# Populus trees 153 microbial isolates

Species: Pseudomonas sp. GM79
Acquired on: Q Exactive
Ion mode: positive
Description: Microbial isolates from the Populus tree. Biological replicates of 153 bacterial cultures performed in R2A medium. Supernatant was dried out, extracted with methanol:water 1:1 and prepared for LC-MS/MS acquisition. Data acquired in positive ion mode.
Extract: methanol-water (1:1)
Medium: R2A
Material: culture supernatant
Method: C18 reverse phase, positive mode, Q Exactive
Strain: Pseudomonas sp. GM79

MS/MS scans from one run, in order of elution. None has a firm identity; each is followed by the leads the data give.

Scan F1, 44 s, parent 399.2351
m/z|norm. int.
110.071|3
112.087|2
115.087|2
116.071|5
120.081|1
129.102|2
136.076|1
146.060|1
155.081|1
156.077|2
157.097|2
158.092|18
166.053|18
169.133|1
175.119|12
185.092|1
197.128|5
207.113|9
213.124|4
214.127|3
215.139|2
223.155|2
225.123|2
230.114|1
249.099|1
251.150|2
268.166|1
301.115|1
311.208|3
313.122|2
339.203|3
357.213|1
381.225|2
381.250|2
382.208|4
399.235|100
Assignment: Likely formula C17H30N6O5 ([M+H]+, ion C17H31N6O5+). A better scan would help confirm this. Confidence 0.90.
Fragment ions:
m/z 399.235 C17H31N6O5+ (precursor)
m/z 382.208 C17H28N5O5+
m/z 381.225 C17H29N6O4+
m/z 357.213 C16H29N4O5+
m/z 339.203 C16H27N4O4+
m/z 311.208 C15H27N4O3+
m/z 268.166 C13H22N3O3+
m/z 251.150 C12H19N4O2+
m/z 230.114 C9H16N3O4+
m/z 225.123 C11H17N2O3+
m/z 215.139 C10H19N2O3+
m/z 213.124 C10H17N2O3+
m/z 207.113 C11H15N2O2+
m/z 197.128 C10H17N2O2+
m/z 185.092 C8H13N2O3+
m/z 175.119 C6H15N4O2+
m/z 169.133 C9H17N2O+
m/z 166.053 C11H6N2+•
m/z 158.092 C6H12N3O2+
m/z 157.097 C7H13N2O2+
m/z 156.077 C6H10N3O2+
m/z 155.081 C7H11N2O2+
m/z 146.060 C9H8NO+
m/z 136.076 C8H10NO+
m/z 120.081 C8H10N+
m/z 116.071 C5H10NO2+
m/z 115.087 C5H11N2O+
m/z 112.087 C5H10N3+
m/z 110.071 C5H8N3+

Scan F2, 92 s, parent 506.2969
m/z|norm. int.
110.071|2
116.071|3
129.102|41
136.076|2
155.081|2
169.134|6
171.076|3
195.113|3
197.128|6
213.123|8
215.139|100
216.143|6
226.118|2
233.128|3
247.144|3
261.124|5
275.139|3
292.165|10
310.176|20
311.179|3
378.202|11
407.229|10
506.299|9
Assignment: Likely formula C25H39N5O6 ([M+H]+, ion C25H40N5O6+). A better scan would help confirm this. Confidence 0.90.
Chance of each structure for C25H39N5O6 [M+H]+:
CC(C)C(NC(=O)C1CCCN1C(=O)C(Cc1ccc(O)cc1)NC(=O)C(N)CCCCN)C(=O)O (in silico), p=0.17
not listed, p=0.83
Fragment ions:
m/z 506.299 C25H40N5O6+ (precursor)
m/z 407.229 C20H31N4O5+
m/z 378.202 C19H28N3O5+
m/z 310.176 C15H24N3O4+
m/z 292.165 C15H22N3O3+
m/z 261.124 C14H17N2O3+
m/z 215.139 C10H19N2O3+
m/z 213.123 C10H17N2O3+
m/z 197.128 C10H17N2O2+
m/z 169.134 C9H17N2O+

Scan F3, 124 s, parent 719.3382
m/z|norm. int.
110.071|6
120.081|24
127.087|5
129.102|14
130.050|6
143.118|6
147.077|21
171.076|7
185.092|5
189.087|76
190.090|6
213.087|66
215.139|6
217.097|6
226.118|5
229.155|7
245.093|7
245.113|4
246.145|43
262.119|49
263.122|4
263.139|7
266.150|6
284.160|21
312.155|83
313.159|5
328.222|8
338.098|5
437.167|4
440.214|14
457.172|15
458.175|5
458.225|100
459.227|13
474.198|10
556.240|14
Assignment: Likely formula C32H46N8O11 ([M+H]+, ion C32H47N8O11+). Confidence 0.90.
Chance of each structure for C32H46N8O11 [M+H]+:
CC(C)C(NC(=O)C(CC(=O)O)NC(=O)C1CCCN1C(=O)C(CC(N)=O)NC(=O)C(N)Cc1ccccc1)C(=O)NC(CCC(N)=O)C(=O)O (in silico), p=0.16
not listed, p=0.84
Fragment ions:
m/z 556.240 C27H34N5O8+
m/z 458.225 C19H32N5O8+
m/z 312.155 C14H22N3O5+
m/z 284.160 C13H22N3O4+
m/z 266.150 C13H20N3O3+
m/z 263.139 C14H19N2O3+
m/z 262.119 C13H16N3O3+
m/z 246.145 C10H20N3O4+
m/z 245.113 C10H17N2O5+
m/z 245.093 C13H13N2O3+
m/z 229.155 C11H21N2O3+
m/z 226.118 C10H16N3O3+
m/z 217.097 C12H13N2O2+
m/z 215.139 C10H19N2O3+
m/z 213.087 C9H13N2O4+
m/z 189.087 C7H13N2O4+
m/z 185.092 C8H13N2O3+
m/z 171.076 C7H11N2O3+
m/z 147.077 C5H11N2O3+
m/z 143.118 C7H15N2O+
m/z 130.050 C5H8NO3+
m/z 127.087 C6H11N2O+
m/z 120.081 C8H10N+
m/z 110.071 C5H8N3+

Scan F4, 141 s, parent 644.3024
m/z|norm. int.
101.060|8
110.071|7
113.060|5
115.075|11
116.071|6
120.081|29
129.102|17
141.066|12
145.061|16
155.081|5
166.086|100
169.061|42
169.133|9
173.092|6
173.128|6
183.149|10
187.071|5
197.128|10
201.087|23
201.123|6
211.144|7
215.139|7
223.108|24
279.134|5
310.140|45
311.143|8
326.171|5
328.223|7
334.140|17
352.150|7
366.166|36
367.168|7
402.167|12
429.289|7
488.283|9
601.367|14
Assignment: Best ion formula, uncertain: C30H42N7O9+. Confidence 0.53.
Fragment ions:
m/z 402.167 C20H24N3O6+
m/z 366.166 C17H24N3O6+
m/z 352.150 C16H22N3O6+
m/z 328.223 C16H30N3O4+
m/z 326.171 C15H24N3O5+
m/z 310.140 C14H20N3O5+
m/z 279.134 C14H19N2O4+
m/z 223.108 C11H15N2O3+
m/z 215.139 C10H19N2O3+
m/z 211.144 C11H19N2O2+
m/z 201.123 C9H17N2O3+
m/z 201.087 C8H13N2O4+
m/z 197.128 C10H17N2O2+
m/z 187.071 C7H11N2O4+
m/z 183.149 C10H19N2O+
m/z 173.128 C8H17N2O2+
m/z 173.092 C7H13N2O3+
m/z 169.133 C9H17N2O+
m/z 169.061 C7H9N2O3+
m/z 166.086 C9H12NO2+
m/z 155.081 C7H11N2O2+
m/z 145.061 C5H9N2O3+
m/z 141.066 C6H9N2O2+
m/z 120.081 C8H10N+
m/z 116.071 C5H10NO2+
m/z 115.075 C6H11O2+
m/z 113.060 C6H9O2+
m/z 110.071 C5H8N3+
m/z 101.060 C5H9O2+

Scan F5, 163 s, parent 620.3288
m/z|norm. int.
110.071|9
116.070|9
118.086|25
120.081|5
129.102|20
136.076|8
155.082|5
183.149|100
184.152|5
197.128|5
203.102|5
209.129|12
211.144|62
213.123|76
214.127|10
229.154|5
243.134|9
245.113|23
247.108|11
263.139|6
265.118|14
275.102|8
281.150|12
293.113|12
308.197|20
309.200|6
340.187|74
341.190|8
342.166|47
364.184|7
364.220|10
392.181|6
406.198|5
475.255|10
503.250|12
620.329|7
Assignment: Likely formula C30H45N5O9 ([M+H]+, ion C30H46N5O9+). Confidence 0.90.
Fragment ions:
m/z 620.329 C30H46N5O9+ (precursor)
m/z 503.250 C25H35N4O7+
m/z 475.255 C24H35N4O6+
m/z 406.198 C20H28N3O6+
m/z 392.181 C19H26N3O6+
m/z 364.220 C14H30N5O6+
m/z 364.184 C13H26N5O7+
m/z 342.166 C15H24N3O6+
m/z 340.187 C16H26N3O5+
m/z 308.197 C16H26N3O3+
m/z 293.113 C14H17N2O5+
m/z 281.150 C14H21N2O4+
m/z 275.102 C14H15N2O4+
m/z 265.118 C13H17N2O4+
m/z 263.139 C14H19N2O3+
m/z 247.108 C13H15N2O3+
m/z 245.113 C10H17N2O5+
m/z 243.134 C11H19N2O4+
m/z 229.154 C11H21N2O3+
m/z 213.123 C10H17N2O3+
m/z 211.144 C11H19N2O2+
m/z 209.129 C11H17N2O2+
m/z 203.102 C8H15N2O4+
m/z 197.128 C10H17N2O2+
m/z 183.149 C10H19N2O+
m/z 155.082 C7H11N2O2+
m/z 136.076 C8H10NO+
m/z 120.081 C8H10N+
m/z 118.086 C5H12NO2+
m/z 116.070 C5H10NO2+
m/z 110.071 C5H8N3+

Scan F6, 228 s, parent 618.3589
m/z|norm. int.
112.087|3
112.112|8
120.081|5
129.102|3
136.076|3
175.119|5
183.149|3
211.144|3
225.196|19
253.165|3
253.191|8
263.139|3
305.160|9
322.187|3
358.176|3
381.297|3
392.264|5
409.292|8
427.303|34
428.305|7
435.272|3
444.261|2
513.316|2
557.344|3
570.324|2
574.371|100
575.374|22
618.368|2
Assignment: Likely formula C30H47N7O7 ([M+H]+, ion C30H48N7O7+). Confidence 0.70.
Fragment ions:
m/z 618.368 C30H48N7O7+ (precursor)
m/z 574.371 C29H48N7O5+
m/z 427.303 C20H39N6O4+
m/z 253.191 C14H25N2O2+
m/z 225.196 C13H25N2O+
m/z 175.119 C6H15N4O2+
m/z 120.081 C8H10N+
m/z 112.112 C7H14N+
